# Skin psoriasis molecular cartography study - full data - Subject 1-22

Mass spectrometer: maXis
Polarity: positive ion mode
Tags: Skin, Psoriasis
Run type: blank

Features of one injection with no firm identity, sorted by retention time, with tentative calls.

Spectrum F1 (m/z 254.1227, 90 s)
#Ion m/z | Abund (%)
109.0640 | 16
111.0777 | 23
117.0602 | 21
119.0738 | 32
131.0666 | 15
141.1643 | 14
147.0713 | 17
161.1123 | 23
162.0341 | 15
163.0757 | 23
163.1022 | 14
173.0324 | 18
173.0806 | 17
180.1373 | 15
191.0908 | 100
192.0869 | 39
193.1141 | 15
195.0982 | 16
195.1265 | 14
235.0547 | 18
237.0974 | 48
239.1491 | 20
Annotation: Losses from the precursor: NH3 to 237.0974. Ranked ion formulas (unconfirmed): C9H20NO7+ 0.53. Top candidate: [M+NH4]+ of C9H16O7. Under C9H20NO7+: fragment formulas: 237.0974 C9H17O7+, 192.0869 C7H14NO5+, 191.0908 C8H15O5+, 173.0806 C8H13O4+, 109.0640 C7H9O+. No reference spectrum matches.

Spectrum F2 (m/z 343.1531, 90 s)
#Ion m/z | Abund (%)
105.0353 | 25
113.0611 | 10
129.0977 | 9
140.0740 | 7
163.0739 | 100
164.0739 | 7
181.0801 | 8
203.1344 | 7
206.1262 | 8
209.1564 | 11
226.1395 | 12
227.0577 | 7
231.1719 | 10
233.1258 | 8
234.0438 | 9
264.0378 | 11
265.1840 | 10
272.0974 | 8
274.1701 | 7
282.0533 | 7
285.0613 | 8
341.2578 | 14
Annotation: Ion formula C20H23O5+; adduct and structure open.

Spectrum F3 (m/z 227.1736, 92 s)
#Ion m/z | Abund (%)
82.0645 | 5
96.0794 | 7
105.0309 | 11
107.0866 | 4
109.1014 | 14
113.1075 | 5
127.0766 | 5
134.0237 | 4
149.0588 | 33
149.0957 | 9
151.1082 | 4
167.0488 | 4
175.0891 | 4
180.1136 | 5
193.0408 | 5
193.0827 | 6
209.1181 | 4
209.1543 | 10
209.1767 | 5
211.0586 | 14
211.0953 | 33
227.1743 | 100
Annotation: Best ion formula, uncertain: C12H23N2O2+. This scan alone may not settle the call.

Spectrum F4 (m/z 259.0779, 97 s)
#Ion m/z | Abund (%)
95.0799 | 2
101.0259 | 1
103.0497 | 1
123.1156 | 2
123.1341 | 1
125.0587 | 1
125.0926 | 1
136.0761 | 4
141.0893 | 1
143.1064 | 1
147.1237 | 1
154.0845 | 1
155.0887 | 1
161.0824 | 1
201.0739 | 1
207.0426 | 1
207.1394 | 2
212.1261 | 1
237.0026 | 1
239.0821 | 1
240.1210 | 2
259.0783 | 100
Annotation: By mass alone: 103.0497 C3H7N2O2+. No confident formula. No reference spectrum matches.

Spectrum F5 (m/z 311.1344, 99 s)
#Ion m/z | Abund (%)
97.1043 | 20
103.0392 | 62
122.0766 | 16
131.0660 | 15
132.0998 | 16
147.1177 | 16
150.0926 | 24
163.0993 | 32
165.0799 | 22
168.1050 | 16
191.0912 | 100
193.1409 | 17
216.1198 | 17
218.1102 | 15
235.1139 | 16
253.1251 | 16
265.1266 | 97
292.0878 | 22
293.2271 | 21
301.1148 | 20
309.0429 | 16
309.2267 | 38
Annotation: By mass alone: 147.1177 C11H15+, 103.0392 C4H7O3+. No confident formula. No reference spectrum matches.

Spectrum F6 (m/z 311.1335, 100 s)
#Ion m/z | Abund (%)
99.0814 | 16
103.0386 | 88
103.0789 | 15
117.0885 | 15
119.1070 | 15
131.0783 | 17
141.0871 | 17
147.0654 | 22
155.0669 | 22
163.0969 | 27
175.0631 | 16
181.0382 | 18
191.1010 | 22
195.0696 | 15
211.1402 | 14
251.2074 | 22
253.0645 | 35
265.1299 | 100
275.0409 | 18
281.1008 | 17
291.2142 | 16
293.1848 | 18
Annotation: Best ion formula, uncertain: C12H23O9+.

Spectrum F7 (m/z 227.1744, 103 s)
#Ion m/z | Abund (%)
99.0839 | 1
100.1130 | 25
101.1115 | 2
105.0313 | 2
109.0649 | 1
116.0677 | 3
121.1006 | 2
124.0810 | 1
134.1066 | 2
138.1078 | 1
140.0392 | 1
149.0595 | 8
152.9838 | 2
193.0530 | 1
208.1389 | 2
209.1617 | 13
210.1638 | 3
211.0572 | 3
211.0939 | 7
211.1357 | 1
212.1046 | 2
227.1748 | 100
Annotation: Best ion formula, uncertain: C12H23N2O2+. This scan alone may not settle the call.

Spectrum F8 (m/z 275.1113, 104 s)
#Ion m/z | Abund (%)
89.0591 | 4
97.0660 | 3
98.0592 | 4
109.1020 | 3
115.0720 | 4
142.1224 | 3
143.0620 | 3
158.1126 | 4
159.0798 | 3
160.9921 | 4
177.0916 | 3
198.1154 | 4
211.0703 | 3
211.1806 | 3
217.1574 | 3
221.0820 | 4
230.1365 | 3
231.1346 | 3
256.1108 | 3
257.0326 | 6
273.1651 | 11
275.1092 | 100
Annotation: By mass alone: 109.1020 C8H13+, 89.0591 C4H9O2+. Often a marker: 89.0591 (polyethylene glycol unit); isomers are possible. No confident formula. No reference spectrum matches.

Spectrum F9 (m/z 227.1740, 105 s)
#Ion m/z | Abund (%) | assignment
98.0978 | 2 | 
100.1119 | 26 | C6H14N+ (C6H9NO2 lost)
101.1158 | 3 | 
105.0307 | 2 | 
114.1043 | 1 | 
118.0701 | 1 | 
126.0910 | 1 | 
133.0980 | 1 | 
142.1328 | 1 | 
149.0592 | 6 | 
156.0495 | 1 | 
165.0935 | 1 | 
167.0673 | 1 | 
167.1147 | 1 | 
168.9305 | 1 | 
191.1019 | 1 | 
209.1145 | 1 | 
209.1354 | 1 | 
209.1637 | 12 | C12H21N2O+ (H2O lost)
210.1668 | 2 | 
211.0986 | 2 | 
227.1746 | 100 | precursor
Annotation: Likely formula C12H22N2O2 ([M+H]+, ion C12H23N2O2+). This scan alone may not settle the call.

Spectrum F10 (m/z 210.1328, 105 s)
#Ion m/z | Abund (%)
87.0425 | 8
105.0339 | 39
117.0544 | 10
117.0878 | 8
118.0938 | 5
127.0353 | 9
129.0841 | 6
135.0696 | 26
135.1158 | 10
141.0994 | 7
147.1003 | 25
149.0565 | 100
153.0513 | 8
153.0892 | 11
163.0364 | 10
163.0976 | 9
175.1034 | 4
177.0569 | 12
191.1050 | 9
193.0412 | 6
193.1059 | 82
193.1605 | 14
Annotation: Losses from the precursor: NH3 to 193.1059. No confident formula. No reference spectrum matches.

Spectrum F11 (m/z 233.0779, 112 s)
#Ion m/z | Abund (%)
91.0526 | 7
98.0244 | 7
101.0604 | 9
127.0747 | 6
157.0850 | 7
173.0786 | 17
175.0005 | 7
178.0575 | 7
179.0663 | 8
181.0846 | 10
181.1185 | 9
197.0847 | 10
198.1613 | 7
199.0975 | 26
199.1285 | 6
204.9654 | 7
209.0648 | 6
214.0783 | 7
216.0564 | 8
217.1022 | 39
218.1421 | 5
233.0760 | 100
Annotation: By mass alone: 101.0604 C5H9O2+, 98.0244 C4H4NO2+. No confident formula. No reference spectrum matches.

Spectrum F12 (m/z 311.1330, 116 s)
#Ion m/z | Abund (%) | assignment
87.0483 | 7 | 
103.0387 | 100 | C4H7O3+
103.0746 | 5 | C5H11O2+
119.0704 | 8 | C5H11O3+ (C7H12O6 lost)
131.0735 | 6 | 
145.0454 | 6 | 
147.0622 | 17 | 
163.0986 | 18 | 
175.1380 | 5 | 
189.0658 | 4 | 
191.0903 | 29 | C8H15O5+ (C4H8O4 lost)
230.1395 | 4 | 
235.1244 | 9 | 
253.1387 | 5 | 
265.1270 | 87 | C11H21O7+ (CH2O2 lost)
266.1343 | 5 | 
275.1805 | 4 | 
276.1177 | 5 | 
293.1317 | 5 | 
295.2172 | 5 | 
309.1780 | 4 | 
311.1296 | 18 | 
Annotation: Best ion formula, uncertain: C12H23O9+.

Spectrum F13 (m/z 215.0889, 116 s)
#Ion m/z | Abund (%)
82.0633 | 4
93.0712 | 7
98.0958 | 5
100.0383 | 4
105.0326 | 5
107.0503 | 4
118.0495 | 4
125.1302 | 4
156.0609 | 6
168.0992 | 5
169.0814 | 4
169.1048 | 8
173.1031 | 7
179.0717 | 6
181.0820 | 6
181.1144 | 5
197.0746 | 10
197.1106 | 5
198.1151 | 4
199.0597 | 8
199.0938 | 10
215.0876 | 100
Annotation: No confident formula. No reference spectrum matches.

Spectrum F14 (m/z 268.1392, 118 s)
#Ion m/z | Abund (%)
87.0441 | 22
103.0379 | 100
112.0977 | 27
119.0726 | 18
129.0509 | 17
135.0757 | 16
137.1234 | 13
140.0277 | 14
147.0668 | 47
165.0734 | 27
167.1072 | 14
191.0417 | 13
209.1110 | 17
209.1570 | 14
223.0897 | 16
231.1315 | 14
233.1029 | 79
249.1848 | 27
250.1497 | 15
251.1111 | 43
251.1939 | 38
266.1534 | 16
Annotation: Ion formula C10H22NO7+; adduct and structure open. This scan alone may not settle the call.

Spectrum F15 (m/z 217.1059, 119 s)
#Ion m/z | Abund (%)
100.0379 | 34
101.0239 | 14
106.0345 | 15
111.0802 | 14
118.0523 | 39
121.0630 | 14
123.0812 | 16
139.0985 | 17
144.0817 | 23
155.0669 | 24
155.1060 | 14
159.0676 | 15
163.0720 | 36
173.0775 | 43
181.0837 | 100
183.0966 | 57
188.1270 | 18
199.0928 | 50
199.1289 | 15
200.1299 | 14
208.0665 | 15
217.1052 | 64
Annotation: Best ion formula, uncertain: C10H17O5+. This scan alone may not settle the call.

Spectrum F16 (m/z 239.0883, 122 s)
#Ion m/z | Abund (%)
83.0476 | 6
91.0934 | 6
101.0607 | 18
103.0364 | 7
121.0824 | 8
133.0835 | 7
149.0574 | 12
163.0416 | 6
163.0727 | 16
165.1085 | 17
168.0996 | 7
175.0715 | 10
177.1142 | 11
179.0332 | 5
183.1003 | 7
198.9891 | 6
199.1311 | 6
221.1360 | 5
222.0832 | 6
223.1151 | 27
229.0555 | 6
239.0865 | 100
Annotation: Losses from the precursor: CH2O2 + H2O to 175.0715. By mass alone: 101.0607 C5H9O2+. No confident formula. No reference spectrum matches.

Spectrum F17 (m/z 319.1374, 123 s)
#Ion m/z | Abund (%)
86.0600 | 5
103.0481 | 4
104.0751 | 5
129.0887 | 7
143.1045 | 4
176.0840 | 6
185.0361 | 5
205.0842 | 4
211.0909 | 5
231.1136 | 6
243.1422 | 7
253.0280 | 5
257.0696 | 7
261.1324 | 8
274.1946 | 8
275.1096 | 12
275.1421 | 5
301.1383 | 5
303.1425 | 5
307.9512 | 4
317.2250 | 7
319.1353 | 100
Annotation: Best ion formula, uncertain: C12H24NaO8+. The call may need more than this one scan.

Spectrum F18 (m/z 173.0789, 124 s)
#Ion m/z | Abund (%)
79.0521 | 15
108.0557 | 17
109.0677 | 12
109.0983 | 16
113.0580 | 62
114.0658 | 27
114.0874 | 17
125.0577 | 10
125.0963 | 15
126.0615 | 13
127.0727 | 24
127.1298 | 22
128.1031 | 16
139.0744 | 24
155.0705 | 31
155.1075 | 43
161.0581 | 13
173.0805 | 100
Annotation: Losses from the precursor: CH2O2 to 127.0727, C2H4O2 to 113.0580. No confident formula. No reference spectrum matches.

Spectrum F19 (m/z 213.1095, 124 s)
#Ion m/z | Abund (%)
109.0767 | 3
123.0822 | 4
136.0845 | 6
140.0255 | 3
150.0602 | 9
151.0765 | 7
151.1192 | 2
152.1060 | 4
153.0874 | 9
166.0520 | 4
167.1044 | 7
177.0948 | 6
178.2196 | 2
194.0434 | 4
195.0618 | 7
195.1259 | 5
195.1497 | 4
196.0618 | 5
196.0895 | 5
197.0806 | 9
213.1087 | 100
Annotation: Losses from the precursor: CH2O2 to 167.1044, C2H4O2 to 153.0874. No confident formula. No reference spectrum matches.

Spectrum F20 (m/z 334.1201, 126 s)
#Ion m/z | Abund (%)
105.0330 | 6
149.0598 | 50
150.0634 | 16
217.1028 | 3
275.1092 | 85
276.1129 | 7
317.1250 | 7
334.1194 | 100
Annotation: No confident formula. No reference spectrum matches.

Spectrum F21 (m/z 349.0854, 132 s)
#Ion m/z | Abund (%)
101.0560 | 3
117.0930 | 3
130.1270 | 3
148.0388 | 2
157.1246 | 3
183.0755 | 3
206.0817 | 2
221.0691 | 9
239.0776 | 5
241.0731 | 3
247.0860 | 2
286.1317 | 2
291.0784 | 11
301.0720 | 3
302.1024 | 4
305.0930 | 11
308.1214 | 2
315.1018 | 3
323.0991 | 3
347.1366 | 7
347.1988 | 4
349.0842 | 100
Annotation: Ranked ion formulas (unconfirmed): C16H17N2O5S+ 0.20. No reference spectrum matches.

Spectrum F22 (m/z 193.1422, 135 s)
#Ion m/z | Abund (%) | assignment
77.0612 | 3 | 
99.0799 | 6 | C6H11O+ (C3H10O3 lost)
117.0909 | 100 | C6H13O2+ (C3H8O2 lost)
118.0933 | 5 | 
135.1018 | 8 | C6H15O3+ (C3H6O lost)
155.0738 | 4 | 
175.1297 | 11 | 
176.9826 | 3 | 
193.1418 | 49 | precursor
Annotation: Best ion formula, uncertain: C9H21O4+. This scan alone may not settle the call.
